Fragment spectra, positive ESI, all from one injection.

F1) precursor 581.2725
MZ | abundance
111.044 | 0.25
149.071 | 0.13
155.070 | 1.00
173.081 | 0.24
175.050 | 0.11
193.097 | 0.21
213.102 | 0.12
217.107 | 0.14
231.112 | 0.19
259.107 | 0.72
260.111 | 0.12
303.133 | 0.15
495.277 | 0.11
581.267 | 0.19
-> Formula candidates: C28H41N2O11+ (96% of fragment height). Precursor loses C3H2O3 to 495.277. RT = 3.9 min

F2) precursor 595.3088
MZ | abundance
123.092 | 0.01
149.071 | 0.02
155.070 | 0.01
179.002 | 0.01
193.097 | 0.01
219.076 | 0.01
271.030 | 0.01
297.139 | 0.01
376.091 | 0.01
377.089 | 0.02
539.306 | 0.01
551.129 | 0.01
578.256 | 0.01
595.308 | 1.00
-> The ion is C26H52KO12+. Another ion of the same compound would help confirm this. RT = 3.9 min

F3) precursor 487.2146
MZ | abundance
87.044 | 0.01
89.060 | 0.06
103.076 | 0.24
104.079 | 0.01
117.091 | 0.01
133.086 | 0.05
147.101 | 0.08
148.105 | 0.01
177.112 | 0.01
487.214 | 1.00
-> C21H36NaO11+; most likely C21H36O11 as [M+Na]+. No structure assigned. Another ion of the same compound would help confirm this. RT = 3.9 min

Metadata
Organism: Homo sapiens
MS platform: Q Exactive
Preparation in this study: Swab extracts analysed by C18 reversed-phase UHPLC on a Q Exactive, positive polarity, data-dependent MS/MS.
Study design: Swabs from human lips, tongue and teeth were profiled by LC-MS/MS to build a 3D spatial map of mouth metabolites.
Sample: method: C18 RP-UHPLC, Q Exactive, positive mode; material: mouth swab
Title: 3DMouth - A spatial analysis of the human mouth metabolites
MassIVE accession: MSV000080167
